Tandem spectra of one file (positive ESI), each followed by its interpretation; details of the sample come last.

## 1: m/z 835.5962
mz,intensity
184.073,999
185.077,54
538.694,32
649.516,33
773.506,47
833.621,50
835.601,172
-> A weak lead: PC 40:6, C48H84NO8P, [M+H]+. The selected precursor is its M+1 isotope peak. Estimated probability 0.52. Eluted at 300 s.

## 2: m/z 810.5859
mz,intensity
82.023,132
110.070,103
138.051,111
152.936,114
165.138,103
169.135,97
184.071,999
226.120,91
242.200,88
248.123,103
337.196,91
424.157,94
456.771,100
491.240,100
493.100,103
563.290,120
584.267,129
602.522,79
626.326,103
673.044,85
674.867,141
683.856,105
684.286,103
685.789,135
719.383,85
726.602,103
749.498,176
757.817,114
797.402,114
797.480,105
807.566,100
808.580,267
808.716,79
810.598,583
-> Fragments with one fitting formula: 169.135 C9H17N2O+, 165.138 C10H17N2+. Eluted at 265 s.

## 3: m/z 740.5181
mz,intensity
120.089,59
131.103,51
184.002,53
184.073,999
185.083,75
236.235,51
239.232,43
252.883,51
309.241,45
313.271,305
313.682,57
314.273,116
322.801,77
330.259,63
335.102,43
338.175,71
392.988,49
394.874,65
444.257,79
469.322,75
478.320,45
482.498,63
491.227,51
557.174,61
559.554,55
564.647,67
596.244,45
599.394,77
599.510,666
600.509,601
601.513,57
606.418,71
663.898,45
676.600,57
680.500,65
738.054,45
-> Tentative composition C41H75NO8P+. Class: Glycerophospholipids. Estimated probability 0.90. Eluted at 302 s.
Assigned peaks: 236.235 = C16H30N+; 309.241 = C19H33O3+; 313.271 = C19H37O3+; 330.259 = C18H36NO4+; 338.175 = C21H24NO3+; 469.322 = C23H50O7P+; 599.510 = C36H72O4P+ loss of C5H3NO4; 600.509 = C35H71NO4P+ loss of C6H4O4; 680.500 = C39H71NO6P+ loss of C2H4O2

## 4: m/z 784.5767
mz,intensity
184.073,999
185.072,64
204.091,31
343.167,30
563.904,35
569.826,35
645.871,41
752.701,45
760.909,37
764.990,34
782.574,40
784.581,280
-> Tentative composition C44H83NO8P+. Estimated probability 0.58. Eluted at 266 s.

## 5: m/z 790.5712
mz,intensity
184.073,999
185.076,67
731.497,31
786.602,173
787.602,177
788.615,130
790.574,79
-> Likely formula C46H80NO7P ([M+H]+, ion C46H81NO7P+). Estimated probability 0.88. Eluted at 326 s.

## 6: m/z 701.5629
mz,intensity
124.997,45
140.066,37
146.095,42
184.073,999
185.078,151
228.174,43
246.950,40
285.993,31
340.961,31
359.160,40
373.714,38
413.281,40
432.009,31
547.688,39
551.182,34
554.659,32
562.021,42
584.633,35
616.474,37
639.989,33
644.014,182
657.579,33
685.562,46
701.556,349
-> Likely the lipid SM 34:2;O2 (C39H77N2O6P, [M+H]+). Estimated probability 0.75. Eluted at 273 s.
Assigned peaks: 124.997 = C4HN2O3+; 146.095 = C10H12N+; 228.174 = C16H22N+; 413.281 = C23H42O4P+; 701.556 = precursor

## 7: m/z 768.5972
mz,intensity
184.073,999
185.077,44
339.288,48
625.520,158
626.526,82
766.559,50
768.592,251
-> Likely the lipid PC O-36:4 (C44H82NO7P, [M+H]+). Estimated probability 0.89. Eluted at 311 s.
Assigned peaks: 339.288 = C21H39O3+; 768.592 = precursor

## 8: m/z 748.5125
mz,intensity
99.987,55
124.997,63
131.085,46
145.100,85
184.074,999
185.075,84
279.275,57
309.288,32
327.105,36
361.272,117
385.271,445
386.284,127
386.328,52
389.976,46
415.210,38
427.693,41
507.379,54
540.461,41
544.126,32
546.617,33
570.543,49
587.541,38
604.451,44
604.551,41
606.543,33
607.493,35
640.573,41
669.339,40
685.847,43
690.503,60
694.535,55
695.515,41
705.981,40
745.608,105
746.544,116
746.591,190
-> Likely formula C39H74NO10P ([M+H]+, ion C39H75NO10P+). Class: Glycerophospholipids. Estimated probability 0.75. Eluted at 301 s.
Assigned peaks: 131.085 = C10H11+; 145.100 = C11H13+; 361.272 = C23H37O3+; 507.379 = C27H56O6P+; 570.543 = C35H72NO4+ loss of C4H3O6P; 690.503 = C37H73NO8P+ loss of C2H2O2

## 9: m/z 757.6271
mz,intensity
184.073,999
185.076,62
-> Likely the lipid SM 38:2;O2 (C43H85N2O6P, [M+H]+). This scan alone may not settle the call. Estimated probability 0.84. Eluted at 328 s.

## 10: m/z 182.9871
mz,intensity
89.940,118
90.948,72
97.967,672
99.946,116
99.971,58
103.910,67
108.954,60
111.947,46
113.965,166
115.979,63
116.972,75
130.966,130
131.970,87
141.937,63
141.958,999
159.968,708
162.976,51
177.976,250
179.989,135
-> Likely inorganic or metal-containing ion. Estimated probability 0.80. Eluted at 22 s.

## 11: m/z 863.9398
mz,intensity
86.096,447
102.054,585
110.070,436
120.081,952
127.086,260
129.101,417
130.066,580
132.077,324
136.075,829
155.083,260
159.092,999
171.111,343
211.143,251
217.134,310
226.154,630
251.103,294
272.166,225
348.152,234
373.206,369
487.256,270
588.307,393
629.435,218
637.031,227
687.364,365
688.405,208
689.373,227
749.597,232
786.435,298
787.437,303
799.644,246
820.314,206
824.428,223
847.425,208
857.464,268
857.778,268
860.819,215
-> Fragments with one fitting formula: 120.081 C8H10N+, 102.054 C4H8NO2+, 86.096 C5H12N+. Eluted at 192 s.

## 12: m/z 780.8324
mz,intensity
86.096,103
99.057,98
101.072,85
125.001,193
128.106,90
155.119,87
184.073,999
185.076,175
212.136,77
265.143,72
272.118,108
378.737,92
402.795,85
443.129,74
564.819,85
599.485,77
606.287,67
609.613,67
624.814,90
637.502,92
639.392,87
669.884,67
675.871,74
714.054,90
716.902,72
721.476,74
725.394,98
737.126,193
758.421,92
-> Fragments with one fitting formula: 155.119 C8H15N2O+, 101.072 C4H9N2O+, 86.096 C5H12N+. Eluted at 265 s.

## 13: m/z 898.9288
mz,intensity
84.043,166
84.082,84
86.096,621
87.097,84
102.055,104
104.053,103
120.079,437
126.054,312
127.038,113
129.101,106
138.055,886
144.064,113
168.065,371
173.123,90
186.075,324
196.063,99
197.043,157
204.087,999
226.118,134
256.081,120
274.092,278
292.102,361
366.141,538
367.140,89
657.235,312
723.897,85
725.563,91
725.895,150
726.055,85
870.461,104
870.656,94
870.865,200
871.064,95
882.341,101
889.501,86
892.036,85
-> Fragments with one fitting formula: 102.055 C4H8NO2+, 86.096 C5H12N+, 84.082 C5H10N+. Eluted at 215 s.

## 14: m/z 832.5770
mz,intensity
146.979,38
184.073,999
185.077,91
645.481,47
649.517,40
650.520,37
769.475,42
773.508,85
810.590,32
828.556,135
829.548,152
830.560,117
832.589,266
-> Likely formula C48H82NO8P ([M+H]+, ion C48H83NO8P+). Class: Glycerophospholipids. Estimated probability 0.89. Eluted at 335 s.
Assigned peaks: 645.481 = C36H70O7P+ loss of C12H13NO; 773.508 = C45H74O8P+ loss of C3H9N; 832.589 = precursor

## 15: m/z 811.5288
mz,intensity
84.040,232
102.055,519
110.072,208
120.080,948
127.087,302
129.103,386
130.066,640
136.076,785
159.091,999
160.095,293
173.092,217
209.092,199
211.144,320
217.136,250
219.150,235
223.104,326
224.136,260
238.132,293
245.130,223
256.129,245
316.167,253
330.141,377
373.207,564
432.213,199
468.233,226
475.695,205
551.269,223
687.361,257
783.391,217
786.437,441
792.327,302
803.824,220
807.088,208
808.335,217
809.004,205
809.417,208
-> Fragments with one fitting formula: 129.103 C6H13N2O+, 102.055 C4H8NO2+. Eluted at 192 s.

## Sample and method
Mass spectrometer: maXis
Run type: blank
Data set: DrugMetabolism
Tags: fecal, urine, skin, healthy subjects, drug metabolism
